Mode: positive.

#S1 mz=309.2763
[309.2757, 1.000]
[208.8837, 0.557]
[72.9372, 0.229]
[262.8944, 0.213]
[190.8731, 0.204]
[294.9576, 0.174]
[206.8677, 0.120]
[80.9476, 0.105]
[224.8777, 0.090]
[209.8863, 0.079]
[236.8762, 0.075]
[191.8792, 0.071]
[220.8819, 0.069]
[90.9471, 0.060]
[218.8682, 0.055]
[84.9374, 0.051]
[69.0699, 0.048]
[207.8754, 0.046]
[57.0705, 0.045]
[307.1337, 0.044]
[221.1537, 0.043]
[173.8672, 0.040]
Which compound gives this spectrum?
Small ions: 69.0699 C5H9+, 57.0705 C4H9+. The spectrum may be mixed. Retention 962 s. CE 32.

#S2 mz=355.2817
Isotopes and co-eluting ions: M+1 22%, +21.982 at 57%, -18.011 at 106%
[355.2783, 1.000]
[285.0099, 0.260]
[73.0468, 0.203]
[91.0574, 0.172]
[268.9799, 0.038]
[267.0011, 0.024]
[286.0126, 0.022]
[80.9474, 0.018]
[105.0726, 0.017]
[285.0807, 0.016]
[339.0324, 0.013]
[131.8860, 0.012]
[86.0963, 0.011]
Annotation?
Likely siloxane background ion. Confidence 0.95. Retention 962 s. CE 32.

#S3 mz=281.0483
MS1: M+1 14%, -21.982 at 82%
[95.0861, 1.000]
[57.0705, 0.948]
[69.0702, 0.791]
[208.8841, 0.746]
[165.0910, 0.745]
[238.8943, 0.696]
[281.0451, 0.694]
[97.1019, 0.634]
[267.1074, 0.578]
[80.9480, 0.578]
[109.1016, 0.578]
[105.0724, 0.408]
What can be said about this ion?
Likely inorganic or metal-containing ion. A better scan would help confirm this. Confidence 0.78. Retention 962 s. CE 32.

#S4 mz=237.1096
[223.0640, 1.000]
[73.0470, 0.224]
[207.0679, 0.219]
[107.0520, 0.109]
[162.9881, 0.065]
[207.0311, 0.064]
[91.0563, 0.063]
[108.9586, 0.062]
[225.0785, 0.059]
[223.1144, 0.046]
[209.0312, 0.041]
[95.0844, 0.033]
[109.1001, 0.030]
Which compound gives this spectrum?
Likely siloxane background ion. Confidence 0.95. The spectrum may be mixed. Retention 962 s. CE 32.

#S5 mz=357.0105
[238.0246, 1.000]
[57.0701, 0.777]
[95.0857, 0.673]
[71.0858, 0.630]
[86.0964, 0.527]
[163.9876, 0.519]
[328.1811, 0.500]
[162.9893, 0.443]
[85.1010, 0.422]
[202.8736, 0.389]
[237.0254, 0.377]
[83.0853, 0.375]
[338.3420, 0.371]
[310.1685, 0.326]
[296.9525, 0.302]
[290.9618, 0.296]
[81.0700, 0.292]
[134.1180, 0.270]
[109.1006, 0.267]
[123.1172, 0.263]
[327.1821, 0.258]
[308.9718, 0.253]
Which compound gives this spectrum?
Likely inorganic or metal-containing ion. A better scan would help confirm this. Confidence 0.78. The spectrum may be mixed. Retention 963 s. CE 32.

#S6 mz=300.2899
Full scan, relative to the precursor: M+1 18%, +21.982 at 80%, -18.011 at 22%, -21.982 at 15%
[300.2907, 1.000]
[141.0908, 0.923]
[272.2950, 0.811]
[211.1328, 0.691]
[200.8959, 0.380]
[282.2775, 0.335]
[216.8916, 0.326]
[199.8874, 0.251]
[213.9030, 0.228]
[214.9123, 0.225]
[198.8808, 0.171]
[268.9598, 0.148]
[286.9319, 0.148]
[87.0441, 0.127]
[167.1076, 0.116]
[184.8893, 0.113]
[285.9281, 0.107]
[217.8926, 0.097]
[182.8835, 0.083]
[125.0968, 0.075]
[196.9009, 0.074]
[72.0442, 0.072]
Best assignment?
Likely formula C18H37NO2 ([M+H]+, ion C18H38NO2+). Retention 963 s. CE 32.

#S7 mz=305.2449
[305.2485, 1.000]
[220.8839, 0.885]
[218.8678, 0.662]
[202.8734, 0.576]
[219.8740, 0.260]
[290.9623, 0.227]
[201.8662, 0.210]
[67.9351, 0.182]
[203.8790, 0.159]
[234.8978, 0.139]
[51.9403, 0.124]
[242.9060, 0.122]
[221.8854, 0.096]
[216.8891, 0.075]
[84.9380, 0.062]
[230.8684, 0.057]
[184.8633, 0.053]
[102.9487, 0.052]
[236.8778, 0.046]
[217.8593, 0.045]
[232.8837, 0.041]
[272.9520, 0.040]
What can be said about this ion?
The ion is C18H34NaO2+. This ion alone may not settle the call. The spectrum may be mixed. Retention 963 s. CE 32.

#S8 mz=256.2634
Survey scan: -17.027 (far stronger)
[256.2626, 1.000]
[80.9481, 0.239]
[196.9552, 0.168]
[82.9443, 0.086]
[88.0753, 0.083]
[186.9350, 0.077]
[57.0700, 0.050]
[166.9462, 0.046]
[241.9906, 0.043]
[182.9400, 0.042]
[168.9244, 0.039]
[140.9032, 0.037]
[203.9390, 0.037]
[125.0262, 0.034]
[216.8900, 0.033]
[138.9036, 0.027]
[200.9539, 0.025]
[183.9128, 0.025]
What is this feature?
The ion is C16H34NO+. A better scan would help confirm this. Retention 963 s. CE 32.

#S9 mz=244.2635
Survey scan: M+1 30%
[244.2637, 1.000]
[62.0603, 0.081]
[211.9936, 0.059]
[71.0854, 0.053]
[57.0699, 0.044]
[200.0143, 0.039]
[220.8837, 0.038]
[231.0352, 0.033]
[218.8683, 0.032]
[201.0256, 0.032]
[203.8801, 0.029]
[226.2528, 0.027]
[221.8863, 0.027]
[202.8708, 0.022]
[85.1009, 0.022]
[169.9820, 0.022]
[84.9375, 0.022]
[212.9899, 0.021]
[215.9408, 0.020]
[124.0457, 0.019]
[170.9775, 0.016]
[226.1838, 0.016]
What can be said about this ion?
Likely formula C15H33NO ([M+H]+, ion C15H34NO+). Retention 963 s. CE 32.

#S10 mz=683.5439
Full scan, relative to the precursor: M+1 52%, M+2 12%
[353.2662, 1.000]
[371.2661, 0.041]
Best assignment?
Tentative composition C38H76NaO8+. A better scan would help confirm this. Confidence 0.80. Retention 963 s. CE 32.
Assigned peaks: m/z 353.2662 C19H38NaO4+

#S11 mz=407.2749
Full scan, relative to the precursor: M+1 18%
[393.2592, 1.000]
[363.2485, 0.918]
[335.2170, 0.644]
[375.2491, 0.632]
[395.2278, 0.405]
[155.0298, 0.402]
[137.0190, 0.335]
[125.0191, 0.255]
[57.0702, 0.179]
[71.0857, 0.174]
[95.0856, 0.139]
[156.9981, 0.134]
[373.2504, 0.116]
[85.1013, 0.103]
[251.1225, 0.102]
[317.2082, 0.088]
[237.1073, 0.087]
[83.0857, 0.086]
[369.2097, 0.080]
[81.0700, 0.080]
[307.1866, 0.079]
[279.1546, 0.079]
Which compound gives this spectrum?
Precursor loses CH4O to 375.2491. Small ions: 95.0856 C7H11+, 85.1013 C6H13+, 83.0857 C6H11+, 81.0700 C6H9+, 71.0857 C5H11+, 57.0702 C4H9+. Formula candidates: C19H39N2O7+, score 0.34. Retention 964 s. CE 32.

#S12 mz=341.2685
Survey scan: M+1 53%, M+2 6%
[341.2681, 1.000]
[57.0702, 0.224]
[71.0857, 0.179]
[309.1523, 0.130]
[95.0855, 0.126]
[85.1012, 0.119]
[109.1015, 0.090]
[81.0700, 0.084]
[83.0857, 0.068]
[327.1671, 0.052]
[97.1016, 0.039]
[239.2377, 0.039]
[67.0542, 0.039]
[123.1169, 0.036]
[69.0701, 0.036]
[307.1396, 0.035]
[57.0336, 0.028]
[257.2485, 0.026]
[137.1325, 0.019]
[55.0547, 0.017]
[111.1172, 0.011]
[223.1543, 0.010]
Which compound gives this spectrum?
Small ions: 137.1325 C10H17+, 123.1169 C9H15+, 109.1015 C8H13+, 97.1016 C7H13+, 95.0855 C7H11+, 85.1012 C6H13+, 83.0857 C6H11+, 81.0700 C6H9+, 71.0857 C5H11+, 69.0701 C5H9+, 67.0542 C5H7+, 57.0702 C4H9+, 57.0336 C3H5O+, 55.0547 C4H7+. Retention 964 s. CE 32.

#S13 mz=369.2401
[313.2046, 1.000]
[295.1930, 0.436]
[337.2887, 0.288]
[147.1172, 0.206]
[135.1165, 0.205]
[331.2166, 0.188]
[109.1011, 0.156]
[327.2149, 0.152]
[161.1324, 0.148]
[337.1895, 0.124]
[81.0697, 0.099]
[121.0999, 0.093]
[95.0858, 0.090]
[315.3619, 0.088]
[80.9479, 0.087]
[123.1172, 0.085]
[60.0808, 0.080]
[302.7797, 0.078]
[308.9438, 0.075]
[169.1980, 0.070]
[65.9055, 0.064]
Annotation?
Tentative composition C22H34NaO3+. A better scan would help confirm this. Retention 965 s. CE 32.

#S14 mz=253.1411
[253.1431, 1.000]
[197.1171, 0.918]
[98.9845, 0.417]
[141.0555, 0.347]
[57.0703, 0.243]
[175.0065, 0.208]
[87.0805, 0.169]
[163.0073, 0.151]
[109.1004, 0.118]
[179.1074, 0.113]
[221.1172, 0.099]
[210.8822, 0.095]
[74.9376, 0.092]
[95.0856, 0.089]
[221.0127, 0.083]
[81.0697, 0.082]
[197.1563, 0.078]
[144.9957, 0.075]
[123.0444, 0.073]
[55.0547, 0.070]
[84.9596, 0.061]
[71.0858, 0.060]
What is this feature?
Small ions: 95.0856 C7H11+, 87.0805 C5H11O+, 81.0697 C6H9+, 71.0858 C5H11+, 57.0703 C4H9+, 55.0547 C4H7+. The spectrum may be mixed. Retention 965 s. CE 32.

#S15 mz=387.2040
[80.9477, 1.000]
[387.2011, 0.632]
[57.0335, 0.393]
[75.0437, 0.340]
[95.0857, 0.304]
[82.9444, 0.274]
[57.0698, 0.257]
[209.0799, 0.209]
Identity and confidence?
Small ions: 95.0857 C7H11+, 75.0437 C3H7O2+, 57.0698 C4H9+, 57.0335 C3H5O+. The spectrum may be mixed. Retention 965 s. CE 32.

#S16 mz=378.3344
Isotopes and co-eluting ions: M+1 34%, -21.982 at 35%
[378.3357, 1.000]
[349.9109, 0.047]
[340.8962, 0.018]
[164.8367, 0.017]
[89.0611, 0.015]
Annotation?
Tentative composition C22H45NNaO2+. This ion alone may not settle the call. Retention 966 s. CE 32.

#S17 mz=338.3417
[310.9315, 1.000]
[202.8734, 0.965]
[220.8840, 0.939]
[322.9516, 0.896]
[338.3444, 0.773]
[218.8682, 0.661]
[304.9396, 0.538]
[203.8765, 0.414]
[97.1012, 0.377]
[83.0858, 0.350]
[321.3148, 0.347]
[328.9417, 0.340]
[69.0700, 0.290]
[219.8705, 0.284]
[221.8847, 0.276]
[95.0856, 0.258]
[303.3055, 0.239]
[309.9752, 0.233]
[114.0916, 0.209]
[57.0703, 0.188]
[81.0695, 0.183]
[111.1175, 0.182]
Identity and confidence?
Tentative composition C22H44NO+. Much of the strong signal is not assigned to this ion. The spectrum may be mixed. Retention 966 s. CE 32.

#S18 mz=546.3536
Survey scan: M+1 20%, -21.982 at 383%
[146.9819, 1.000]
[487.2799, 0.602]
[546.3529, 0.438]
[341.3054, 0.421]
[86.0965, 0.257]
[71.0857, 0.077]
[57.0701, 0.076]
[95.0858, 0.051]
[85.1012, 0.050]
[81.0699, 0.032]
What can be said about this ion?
Likely formula C26H54NO7P ([M+Na]+, ion C26H54NNaO7P+). Class: Glycerophospholipids. Confidence 1.00. Retention 967 s. CE 32.
Assigned peaks: m/z 546.3529 C26H54NNaO7P+ precursor; m/z 487.2799 C23H45NaO7P+ loss of C3H9N; m/z 341.3054 C21H41O3+; m/z 146.9819 C2H5NaO4P+; m/z 95.0858 C7H11+; m/z 86.0965 C5H12N+; m/z 85.1012 C6H13+; m/z 71.0857 C5H11+; m/z 57.0701 C4H9+

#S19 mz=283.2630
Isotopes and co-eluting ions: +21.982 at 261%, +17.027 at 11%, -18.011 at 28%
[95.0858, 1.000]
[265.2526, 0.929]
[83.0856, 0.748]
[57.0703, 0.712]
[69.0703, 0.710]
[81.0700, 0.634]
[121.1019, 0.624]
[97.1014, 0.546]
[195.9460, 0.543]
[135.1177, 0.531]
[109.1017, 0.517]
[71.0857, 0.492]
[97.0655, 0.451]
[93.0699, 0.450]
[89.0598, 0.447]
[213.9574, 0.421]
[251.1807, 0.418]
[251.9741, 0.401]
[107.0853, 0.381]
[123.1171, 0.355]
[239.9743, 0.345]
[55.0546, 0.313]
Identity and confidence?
Precursor loses H2O to 265.2526. Small ions: 123.1171 C9H15+, 109.1017 C8H13+, 97.1014 C7H13+, 95.0858 C7H11+, 89.0598 C4H9O2+, 83.0856 C6H11+, 81.0700 C6H9+, 71.0857 C5H11+, 69.0703 C5H9+, 57.0703 C4H9+, 55.0546 C4H7+. Commonly read as 89.0598 (polyethylene glycol unit), though other structures fit. Retention 967 s. CE 32.

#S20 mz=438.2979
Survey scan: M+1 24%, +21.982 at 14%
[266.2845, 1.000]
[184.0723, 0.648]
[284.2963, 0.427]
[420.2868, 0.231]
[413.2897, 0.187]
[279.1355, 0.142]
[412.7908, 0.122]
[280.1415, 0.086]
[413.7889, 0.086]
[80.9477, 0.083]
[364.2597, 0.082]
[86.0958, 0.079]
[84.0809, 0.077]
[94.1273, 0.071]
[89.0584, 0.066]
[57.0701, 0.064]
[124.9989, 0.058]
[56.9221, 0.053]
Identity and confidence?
Likely the lipid LPE O-16:1 (C21H44NO6P, [M+H]+). Confidence 0.77. Retention 967 s. CE 32.
Assigned peaks: m/z 420.2868 C21H43NO5P+ loss of H2O; m/z 279.1355 C12H24O5P+; m/z 266.2845 C18H36N+; m/z 86.0958 C5H12N+; m/z 84.0809 C5H10N+; m/z 57.0701 C4H9+

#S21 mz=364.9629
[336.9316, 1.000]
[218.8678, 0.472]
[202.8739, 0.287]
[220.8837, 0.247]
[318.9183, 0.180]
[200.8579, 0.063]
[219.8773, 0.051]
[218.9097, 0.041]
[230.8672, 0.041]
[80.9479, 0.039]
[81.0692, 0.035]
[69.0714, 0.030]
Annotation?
Likely inorganic or metal-containing ion. Confidence 0.80. The spectrum may be mixed. Retention 967 s. CE 32.

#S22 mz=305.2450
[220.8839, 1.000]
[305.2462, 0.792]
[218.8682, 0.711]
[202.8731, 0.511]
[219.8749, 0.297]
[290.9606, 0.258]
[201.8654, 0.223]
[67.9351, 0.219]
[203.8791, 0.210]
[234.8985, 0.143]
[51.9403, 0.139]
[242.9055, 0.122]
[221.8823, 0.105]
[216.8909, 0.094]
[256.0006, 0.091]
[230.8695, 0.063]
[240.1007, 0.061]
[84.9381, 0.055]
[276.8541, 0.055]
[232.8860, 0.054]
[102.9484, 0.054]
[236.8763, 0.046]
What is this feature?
The ion is C18H34NaO2+. This ion alone may not settle the call. Much of the strong signal is not assigned to this ion. The spectrum may be mixed. Retention 968 s. CE 32.

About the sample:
Species: Homo sapiens
MS platform: Thermo Q Exactive HF-X Orbitrap
Material: seminal plasma
Clinical group: normal semen quality
Birth outcome: Live birth
Sample: chromatography: Reversed phase; Acquity UPLC HSS T3 C18 (100 x 2.1mm, 1.8um); seminal quality: NSQ
Dataset: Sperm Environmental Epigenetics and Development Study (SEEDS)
